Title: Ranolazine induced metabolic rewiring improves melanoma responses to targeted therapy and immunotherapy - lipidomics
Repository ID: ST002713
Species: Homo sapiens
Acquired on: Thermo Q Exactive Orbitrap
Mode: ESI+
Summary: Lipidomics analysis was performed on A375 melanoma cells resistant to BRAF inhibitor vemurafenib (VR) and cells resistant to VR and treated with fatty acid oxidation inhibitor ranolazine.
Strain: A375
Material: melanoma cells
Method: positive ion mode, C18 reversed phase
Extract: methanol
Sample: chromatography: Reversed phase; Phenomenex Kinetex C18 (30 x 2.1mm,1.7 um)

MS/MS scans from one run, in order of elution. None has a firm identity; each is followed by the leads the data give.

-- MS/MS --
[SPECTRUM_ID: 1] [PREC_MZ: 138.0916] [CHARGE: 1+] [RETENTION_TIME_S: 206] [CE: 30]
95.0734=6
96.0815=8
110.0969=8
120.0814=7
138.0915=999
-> Likely formula C8H11NO ([M+H]+, ion C8H12NO+).
Peak formulas, by exact mass: 138.0915: C8H12NO+ (precursor) | 120.0814: C8H10N+ | 110.0969: C7H12N+ | 96.0815: C6H10N+

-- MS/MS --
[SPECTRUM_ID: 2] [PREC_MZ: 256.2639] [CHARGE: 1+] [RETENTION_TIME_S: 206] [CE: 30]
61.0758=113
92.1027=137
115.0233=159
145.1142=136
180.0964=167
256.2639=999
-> Tentative composition C16H34NO+.

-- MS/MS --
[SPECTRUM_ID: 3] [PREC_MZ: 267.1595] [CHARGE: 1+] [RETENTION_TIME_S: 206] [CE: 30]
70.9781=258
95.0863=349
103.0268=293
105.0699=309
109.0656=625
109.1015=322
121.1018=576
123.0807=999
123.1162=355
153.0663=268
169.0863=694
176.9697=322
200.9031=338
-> Tentative composition C15H23O4+.
Peak formulas, by exact mass: 169.0863: C9H13O3+ | 123.0807: C8H11O+ | 121.1018: C9H13+ | 109.1015: C8H13+ | 109.0656: C7H9O+ | 105.0699: C8H9+ | 95.0863: C7H11+

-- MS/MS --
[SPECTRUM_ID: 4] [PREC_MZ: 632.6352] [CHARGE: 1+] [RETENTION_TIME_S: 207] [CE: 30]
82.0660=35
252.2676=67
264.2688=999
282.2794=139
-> Composition C42H82NO2+; not identified further.

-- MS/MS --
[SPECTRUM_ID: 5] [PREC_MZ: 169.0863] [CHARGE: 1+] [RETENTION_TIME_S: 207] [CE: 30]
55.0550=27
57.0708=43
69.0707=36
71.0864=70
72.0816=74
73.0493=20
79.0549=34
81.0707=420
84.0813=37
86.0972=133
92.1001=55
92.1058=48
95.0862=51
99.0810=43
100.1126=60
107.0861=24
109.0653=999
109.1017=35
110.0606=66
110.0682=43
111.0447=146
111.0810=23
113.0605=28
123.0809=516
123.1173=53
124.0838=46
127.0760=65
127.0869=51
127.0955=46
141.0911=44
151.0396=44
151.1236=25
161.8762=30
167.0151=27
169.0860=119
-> Mass differences fit CH2O2 to 123.0809, C2H4O2 to 109.0653. Small ions: 127.0760 C7H11O2+, 123.0809 C8H11O+, 111.0447 C6H7O2+, 110.0606 C6H8NO+, 109.0653 C7H9O+, 95.0862 C7H11+, 81.0707 C6H9+, 71.0864 C5H11+. Formula: undetermined. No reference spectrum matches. The spectrum may be mixed.

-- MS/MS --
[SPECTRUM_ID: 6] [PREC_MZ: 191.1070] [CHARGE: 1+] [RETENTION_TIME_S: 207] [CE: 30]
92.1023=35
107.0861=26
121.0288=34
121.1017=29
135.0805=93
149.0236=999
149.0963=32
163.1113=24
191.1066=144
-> Composition C12H15O2+; not identified further. This ion alone may not settle the call. Much of the strong signal is not assigned to this ion. The spectrum may be mixed.

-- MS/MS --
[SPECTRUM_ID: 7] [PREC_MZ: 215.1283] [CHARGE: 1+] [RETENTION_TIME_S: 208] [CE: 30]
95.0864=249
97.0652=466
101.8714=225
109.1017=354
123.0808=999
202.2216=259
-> Tentative composition C11H19O4+.
Possible structures for C11H18O4 [M+H]+ (probability): 0.06 COC1OC2(C)CC3CCCCC31OO2 | 0.04 2-((1S)-1-Hydroxypentyl)-4-methoxy-2,3-dihydropyran-6-one, CCCCC(O)C1CC(OC)=CC(=O)O1 | 0.90 not listed
Peak formulas, by exact mass: 123.0808: C8H11O+ | 109.1017: C8H13+ | 97.0652: C6H9O+ | 95.0864: C7H11+

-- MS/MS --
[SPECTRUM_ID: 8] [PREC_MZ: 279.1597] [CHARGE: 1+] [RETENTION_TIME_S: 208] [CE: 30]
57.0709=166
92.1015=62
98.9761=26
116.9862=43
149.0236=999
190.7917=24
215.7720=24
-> [M+H]+ of C16H22O4; best candidate, uncertain: MEHP, CCCCC(CC)COC(=O)c1ccccc1C(=O)O.
Possible structures for C16H22O4 [M+H]+ (probability): 0.54 MEHP, CCCCC(CC)COC(=O)c1ccccc1C(=O)O | 0.08 Dibutyl phthalate, CCCCOC(=O)c1ccccc1C(=O)OCCCC | 0.06 Octyl hydrogen phthalate, CCCCCCCCOC(=O)c1ccccc1C(=O)O | 0.04 Diisobutyl phthalate, CC(C)COC(=O)c1ccccc1C(=O)OCC(C)C | 0.28 not listed
Peak formulas, by exact mass: 149.0236: C8H5O3+ | 57.0709: C4H9+

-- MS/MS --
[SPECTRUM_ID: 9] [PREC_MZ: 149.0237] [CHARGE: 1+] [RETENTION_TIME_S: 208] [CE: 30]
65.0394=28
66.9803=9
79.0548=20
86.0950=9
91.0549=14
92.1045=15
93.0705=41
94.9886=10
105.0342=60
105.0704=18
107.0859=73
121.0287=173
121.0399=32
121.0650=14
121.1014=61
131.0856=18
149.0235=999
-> Composition C8H5O3+; not identified further.

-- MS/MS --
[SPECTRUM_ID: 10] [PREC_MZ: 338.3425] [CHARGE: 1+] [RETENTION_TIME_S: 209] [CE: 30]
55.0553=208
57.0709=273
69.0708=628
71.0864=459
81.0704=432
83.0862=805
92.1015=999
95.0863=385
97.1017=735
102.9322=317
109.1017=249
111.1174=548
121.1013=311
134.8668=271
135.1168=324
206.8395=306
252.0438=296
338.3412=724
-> Small ions: 121.1013 C9H13+, 111.1174 C8H15+, 109.1017 C8H13+, 97.1017 C7H13+, 95.0863 C7H11+, 83.0862 C6H11+, 81.0704 C6H9+, 71.0864 C5H11+, 69.0708 C5H9+. Formula: undetermined. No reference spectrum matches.

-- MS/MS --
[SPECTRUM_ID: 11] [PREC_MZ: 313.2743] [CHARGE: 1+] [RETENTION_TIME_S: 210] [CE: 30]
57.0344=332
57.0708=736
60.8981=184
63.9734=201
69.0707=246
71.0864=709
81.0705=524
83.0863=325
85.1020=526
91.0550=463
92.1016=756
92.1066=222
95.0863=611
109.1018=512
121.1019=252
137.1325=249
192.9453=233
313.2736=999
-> Composition C19H37O3+; not identified further.
Peak formulas, by exact mass: 313.2736: C19H37O3+ (precursor) | 137.1325: C10H17+ | 121.1019: C9H13+ | 109.1018: C8H13+ | 95.0863: C7H11+ | 91.0550: C7H7+ | 85.1020: C6H13+ | 83.0863: C6H11+ | 81.0705: C6H9+ | 71.0864: C5H11+ | 69.0707: C5H9+ | 57.0708: C4H9+ | 57.0344: C3H5O+

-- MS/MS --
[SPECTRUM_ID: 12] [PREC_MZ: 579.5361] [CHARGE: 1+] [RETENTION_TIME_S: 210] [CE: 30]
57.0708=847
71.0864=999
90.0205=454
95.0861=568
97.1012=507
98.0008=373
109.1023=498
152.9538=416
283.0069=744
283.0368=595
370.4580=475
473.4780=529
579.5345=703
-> Tentative composition C37H71O4+.
Peak formulas, by exact mass: 579.5345: C37H71O4+ (precursor) | 109.1023: C8H13+ | 98.0008: C4H2O3+• | 97.1012: C7H13+ | 95.0861: C7H11+ | 71.0864: C5H11+ | 57.0708: C4H9+

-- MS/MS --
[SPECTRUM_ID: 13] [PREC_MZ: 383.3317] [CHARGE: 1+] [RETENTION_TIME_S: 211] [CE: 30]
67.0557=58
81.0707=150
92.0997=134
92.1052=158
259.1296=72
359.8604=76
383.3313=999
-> Tentative composition C27H43O+. A better scan would help confirm this.

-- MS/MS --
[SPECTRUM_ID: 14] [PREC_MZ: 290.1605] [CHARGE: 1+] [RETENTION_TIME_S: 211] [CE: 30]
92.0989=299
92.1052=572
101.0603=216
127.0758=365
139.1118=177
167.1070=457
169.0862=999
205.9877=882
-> Tentative composition C13H24NO6+. This spectrum alone may not be enough to confirm it.
Peak formulas, by exact mass: 169.0862: C9H13O3+ | 167.1070: C10H15O2+ | 139.1118: C9H15O+ | 127.0758: C7H11O2+ | 101.0603: C5H9O2+

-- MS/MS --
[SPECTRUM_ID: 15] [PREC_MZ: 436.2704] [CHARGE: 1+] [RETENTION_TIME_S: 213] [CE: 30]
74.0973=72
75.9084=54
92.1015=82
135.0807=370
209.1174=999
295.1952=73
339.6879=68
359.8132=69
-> [M+NH4]+ of C24H34O6, probably CC(C)OCC(O)COc1ccc(C(C)(C)c2ccc(OCC(O)CO)cc2)cc1. Likely class: Benzene and substituted derivatives.
Possible structures for C24H34O6 [M+NH4]+ (probability): 0.76 CC(C)OCC(O)COc1ccc(C(C)(C)c2ccc(OCC(O)CO)cc2)cc1 | 0.24 not listed
Peak formulas, by exact mass: 209.1174: C12H17O3+ | 135.0807: C9H11O+

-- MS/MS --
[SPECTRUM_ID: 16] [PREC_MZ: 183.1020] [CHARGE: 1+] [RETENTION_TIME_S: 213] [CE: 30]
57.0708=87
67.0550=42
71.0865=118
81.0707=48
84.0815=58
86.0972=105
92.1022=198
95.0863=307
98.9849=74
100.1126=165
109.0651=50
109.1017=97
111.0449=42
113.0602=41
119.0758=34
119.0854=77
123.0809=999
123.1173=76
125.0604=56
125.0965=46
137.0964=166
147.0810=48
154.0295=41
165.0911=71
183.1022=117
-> Mass differences fit C2H4O2 to 123.0809. Small ions: 125.0604 C7H9O2+, 123.1173 C9H15+, 123.0809 C8H11O+, 109.1017 C8H13+, 109.0651 C7H9O+, 95.0863 C7H11+, 71.0865 C5H11+, 57.0708 C4H9+. Formula: undetermined. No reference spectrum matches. The spectrum may be mixed.
